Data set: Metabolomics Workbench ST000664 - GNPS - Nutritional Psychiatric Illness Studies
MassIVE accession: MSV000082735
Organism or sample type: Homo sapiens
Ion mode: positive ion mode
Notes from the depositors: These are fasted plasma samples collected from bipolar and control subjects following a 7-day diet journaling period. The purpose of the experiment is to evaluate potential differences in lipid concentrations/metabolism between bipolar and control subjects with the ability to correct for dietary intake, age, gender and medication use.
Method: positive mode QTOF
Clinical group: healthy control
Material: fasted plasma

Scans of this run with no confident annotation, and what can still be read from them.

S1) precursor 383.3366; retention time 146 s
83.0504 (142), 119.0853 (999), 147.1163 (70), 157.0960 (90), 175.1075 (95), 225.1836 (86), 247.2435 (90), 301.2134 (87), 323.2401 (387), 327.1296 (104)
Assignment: Fragments with one fitting formula: 119.0853 C9H11+, 83.0504 C5H7O+. Formula: undetermined. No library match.

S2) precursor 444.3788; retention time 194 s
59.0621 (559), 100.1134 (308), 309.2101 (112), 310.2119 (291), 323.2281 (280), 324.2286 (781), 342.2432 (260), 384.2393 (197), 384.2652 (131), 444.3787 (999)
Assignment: Fragments with one fitting formula: 100.1134 C6H14N+. Formula: undetermined. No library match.

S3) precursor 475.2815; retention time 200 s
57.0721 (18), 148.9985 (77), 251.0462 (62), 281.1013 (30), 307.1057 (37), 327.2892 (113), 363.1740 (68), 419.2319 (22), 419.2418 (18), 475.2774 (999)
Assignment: Best ion formula, uncertain: C22H45NaO7P+. This ion alone may not settle the call.

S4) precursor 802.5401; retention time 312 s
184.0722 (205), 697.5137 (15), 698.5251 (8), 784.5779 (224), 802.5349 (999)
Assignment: Best ion formula, uncertain: C46H77NO8P+. A better scan would help confirm this.

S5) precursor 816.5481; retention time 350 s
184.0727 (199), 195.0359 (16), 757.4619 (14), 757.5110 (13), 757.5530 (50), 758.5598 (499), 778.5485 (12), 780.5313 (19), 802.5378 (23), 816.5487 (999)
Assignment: Best ion formula, uncertain: C47H79NO8P+.

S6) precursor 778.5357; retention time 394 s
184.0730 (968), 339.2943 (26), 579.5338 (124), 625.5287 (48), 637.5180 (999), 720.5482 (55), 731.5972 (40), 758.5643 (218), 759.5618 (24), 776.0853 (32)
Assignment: Mass differences fit C2H8NO4P to 637.5180. Assigned ions: 579.5338 C37H71O4+, 184.0730 C5H15NO4P+. Ion formula C44H77NO8P+; adduct and structure open.

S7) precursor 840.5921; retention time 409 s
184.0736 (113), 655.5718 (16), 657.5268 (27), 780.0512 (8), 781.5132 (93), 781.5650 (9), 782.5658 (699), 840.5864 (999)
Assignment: Probably PC O-40:7, C48H84NO7P, as [M+Na]+.

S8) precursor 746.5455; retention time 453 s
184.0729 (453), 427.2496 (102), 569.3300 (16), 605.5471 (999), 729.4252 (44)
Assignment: Best ion formula, uncertain: C44H77NO6P+.

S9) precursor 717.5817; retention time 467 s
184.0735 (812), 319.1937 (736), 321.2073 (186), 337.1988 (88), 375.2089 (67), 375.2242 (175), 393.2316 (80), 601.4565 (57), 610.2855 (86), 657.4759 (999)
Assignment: Fragment formulas: 601.4565 C34H66O6P+, 184.0735 C5H15NO4P+. Best ion formula, uncertain: C40H82N2O6P+.

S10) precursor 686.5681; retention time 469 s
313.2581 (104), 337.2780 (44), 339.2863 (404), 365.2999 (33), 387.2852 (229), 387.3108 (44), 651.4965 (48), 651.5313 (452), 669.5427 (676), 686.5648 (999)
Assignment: Mass differences fit NH3 to 669.5427, H2O + NH3 to 651.5313. Formula: undetermined. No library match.

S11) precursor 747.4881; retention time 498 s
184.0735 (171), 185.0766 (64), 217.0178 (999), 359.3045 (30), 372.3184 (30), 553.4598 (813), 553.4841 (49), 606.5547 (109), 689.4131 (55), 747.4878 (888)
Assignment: Formula candidates: C38H72N2O10P+ (score 0.10, explains 86%). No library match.

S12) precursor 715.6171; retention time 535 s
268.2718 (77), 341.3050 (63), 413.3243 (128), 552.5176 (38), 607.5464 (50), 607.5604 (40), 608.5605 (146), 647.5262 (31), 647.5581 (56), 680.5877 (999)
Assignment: Best ion formula, uncertain: C44H84NaO5+. This ion alone may not settle the call.

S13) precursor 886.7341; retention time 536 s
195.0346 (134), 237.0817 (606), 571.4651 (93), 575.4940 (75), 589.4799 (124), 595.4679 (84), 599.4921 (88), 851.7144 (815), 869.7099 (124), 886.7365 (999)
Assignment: Mass differences fit NH3 to 869.7099. Best ion formula, uncertain: C55H98NO7+. The selected precursor is its M+2 isotope peak.

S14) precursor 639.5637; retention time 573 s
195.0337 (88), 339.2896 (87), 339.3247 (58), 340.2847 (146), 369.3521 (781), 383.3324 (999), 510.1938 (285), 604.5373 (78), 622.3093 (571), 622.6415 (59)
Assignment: Ion C43H75O3+, likely [M+H]+ of C43H74O3; structure open. Class: Steroids and steroid derivatives.
Candidates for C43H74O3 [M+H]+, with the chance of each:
  CCCCCCCCCCCCCCCC(=O)OC1CCC2(C)C(=CC(=O)C3C2CCC2(C)C(C(C)CCCC(C)C)CCC32)C1 (in silico), p=11%
  CCCCCCCCCCCCCCCC(=O)OC1CCC2(C)C(CCC3=C4C(=O)CC(C(C)CCCC(C)C)C4(C)CCC32)C1, p=6%
  CCCCCCCCCCCCCCCC(=O)OC1CCC2(C)C(=CCC3C2CCC2(C)C(C(C)C(=O)CCC(C)C)CCC32)C1, p=4%
  other, p=79%

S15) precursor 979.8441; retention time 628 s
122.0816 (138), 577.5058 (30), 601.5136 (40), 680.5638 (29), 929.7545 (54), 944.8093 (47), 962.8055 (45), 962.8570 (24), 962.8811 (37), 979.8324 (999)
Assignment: Mass differences fit H2O + NH3 to 944.8093. Best ion formula, uncertain: C62H111N2O6+. This ion alone may not settle the call.

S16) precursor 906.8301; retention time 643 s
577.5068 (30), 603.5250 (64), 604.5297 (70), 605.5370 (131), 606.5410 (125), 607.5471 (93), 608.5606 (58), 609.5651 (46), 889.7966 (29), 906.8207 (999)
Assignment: Formula: undetermined. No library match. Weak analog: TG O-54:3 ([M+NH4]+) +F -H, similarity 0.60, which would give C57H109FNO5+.

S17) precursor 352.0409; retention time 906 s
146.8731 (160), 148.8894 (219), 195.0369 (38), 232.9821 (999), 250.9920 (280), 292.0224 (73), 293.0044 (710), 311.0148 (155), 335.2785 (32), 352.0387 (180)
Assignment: Formula candidates: C14H14N3O4S2+ (score 0.47, explains 62%); C13H10N3O9+ (score 0.15, explains 61%). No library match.

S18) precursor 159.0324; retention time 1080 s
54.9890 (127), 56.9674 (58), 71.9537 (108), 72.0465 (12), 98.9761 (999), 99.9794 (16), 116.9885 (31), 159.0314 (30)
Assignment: Reads as inorganic or metal-containing ion.

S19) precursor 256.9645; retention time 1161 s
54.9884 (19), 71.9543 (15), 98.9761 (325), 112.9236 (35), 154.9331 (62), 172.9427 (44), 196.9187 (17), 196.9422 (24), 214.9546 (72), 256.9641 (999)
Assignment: Reads as inorganic or metal-containing ion.
